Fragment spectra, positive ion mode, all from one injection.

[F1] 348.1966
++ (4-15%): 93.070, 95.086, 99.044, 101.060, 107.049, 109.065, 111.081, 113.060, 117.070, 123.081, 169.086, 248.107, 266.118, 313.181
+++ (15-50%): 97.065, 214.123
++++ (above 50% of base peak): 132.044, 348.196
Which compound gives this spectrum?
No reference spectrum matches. Formula candidates: C23H26NO2+ (92% of fragment height). The first would be C23H25NO2 as [M+H]+. Assuming C23H26NO2+: assigned ions: 266.118 C17H16NO2+, 248.107 C17H14NO+, 214.123 C14H16NO+, 132.044 C8H6NO+, 117.070 C9H9+, 113.060 C6H9O2+, 111.081 C7H11O+, 109.065 C7H9O+, 107.049 C7H7O+, 101.060 C5H9O2+, 99.044 C5H7O2+, 97.065 C6H9O+, 95.086 C7H11+, 93.070 C7H9+. Retention time: 4.6 min.

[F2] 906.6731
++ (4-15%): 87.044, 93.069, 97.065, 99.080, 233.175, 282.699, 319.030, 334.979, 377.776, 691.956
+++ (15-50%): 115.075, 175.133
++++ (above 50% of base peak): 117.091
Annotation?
[M+NH4]+ of C45H92O16, probably CC(O)COC(C)COC(C)COC(C)COC(C)COC(C)COC(C)COC(C)COC(C)COC(C)COC(C)COC(C)COC(C)COC(C)COC(C)CO. Likely class: Organooxygen compounds. Retention time: 5.3 min.
Fragment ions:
- 87.044 C4H7O2+
- 93.069 C7H9+
- 97.065 C6H9O+
- 99.080 C6H11O+
- 115.075 C6H11O2+
- 117.091 C6H13O2+
- 175.133 C9H19O3+
- 233.175 C12H25O4+
Possible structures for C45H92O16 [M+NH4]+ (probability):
- CC(O)COC(C)COC(C)COC(C)COC(C)COC(C)COC(C)COC(C)COC(C)COC(C)COC(C)COC(C)COC(C)COC(C)COC(C)CO, p=76%
- none of these, p=24%

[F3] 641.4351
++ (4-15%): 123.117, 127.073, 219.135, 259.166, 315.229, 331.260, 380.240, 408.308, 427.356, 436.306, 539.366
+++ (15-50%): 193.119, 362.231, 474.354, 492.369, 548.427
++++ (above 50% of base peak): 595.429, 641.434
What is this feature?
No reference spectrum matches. No confident formula. Precursor loses CH2O2 to 595.429. Low-mass fragments fit 123.117 C9H15+. Retention time: 4.9 min.

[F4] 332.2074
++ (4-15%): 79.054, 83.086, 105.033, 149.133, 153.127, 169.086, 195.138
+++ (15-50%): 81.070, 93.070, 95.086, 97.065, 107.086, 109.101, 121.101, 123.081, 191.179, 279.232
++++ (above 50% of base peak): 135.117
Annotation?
Tentative composition C16H30NO6+. Retention time: 4.8 min.
Fragment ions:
- 79.054 C6H7+
- 81.070 C6H9+
- 83.086 C6H11+
- 93.070 C7H9+
- 95.086 C7H11+
- 97.065 C6H9O+
- 105.033 C7H5O+
- 107.086 C8H11+
- 109.101 C8H13+
- 121.101 C9H13+
- 135.117 C10H15+
- 149.133 C11H17+
- 153.127 C10H17O+
- 169.086 C9H13O3+
- 191.179 C14H23+
- 195.138 C12H19O2+

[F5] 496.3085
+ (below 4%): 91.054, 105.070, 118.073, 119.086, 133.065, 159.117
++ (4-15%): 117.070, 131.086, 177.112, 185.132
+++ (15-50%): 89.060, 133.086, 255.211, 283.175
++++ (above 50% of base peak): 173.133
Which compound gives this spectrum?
Tentative composition C30H42NO5+. Retention time: 5.7 min.
Fragment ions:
- 117.070 C9H9+
- 131.086 C10H11+
- 173.133 C13H17+
- 185.132 C14H17+
- 255.211 C19H27+

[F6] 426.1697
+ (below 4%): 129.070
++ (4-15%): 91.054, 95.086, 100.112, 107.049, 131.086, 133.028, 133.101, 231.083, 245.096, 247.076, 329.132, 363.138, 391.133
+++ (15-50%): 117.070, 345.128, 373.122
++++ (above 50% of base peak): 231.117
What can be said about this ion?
Tentative composition C27H24NO4+. Retention time: 5.2 min.
Fragment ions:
- 91.054 C7H7+
- 95.086 C7H11+
- 107.049 C7H7O+
- 117.070 C9H9+
- 131.086 C10H11+
- 133.028 C8H5O2+
- 133.101 C10H13+
- 231.117 C18H15+
- 245.096 C18H13O+
- 247.076 C17H11O2+
- 329.132 C26H17+ (CH7NO4 lost)
- 345.128 C26H17O+ (CH7NO3 lost)
- 363.138 C26H19O2+ (CH5NO2 lost)
- 373.122 C27H17O2+ (2 H2O + NH3 lost)
- 391.133 C27H19O3+ (H2O + NH3 lost)

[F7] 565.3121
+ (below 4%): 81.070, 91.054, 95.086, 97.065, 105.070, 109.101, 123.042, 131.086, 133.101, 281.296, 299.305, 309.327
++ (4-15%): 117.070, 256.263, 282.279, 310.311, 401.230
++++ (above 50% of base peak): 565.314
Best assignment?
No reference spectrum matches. Formula candidates: C29H45N2O9+ (96% of fragment height). Low-mass fragments fit 133.101 C10H13+, 131.086 C10H11+, 117.070 C9H9+, 109.101 C8H13+, 105.070 C8H9+, 95.086 C7H11+, 91.054 C7H7+, 81.070 C6H9+. Retention time: 5.7 min.

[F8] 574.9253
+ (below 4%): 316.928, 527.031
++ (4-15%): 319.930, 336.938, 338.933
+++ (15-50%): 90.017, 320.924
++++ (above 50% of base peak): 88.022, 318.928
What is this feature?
Likely inorganic or metal-containing ion. Retention time: 4.5 min.

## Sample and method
Organism: Marinobacter
Acquired on: Q Exactive
Preparation in this study: C18 reversed-phase UHPLC on a Thermo Q Exactive, positive polarity data-dependent MS/MS.
Treatment: iron 3 mM
Study: Bacterial inhibitory zone exp 20190118
Accession: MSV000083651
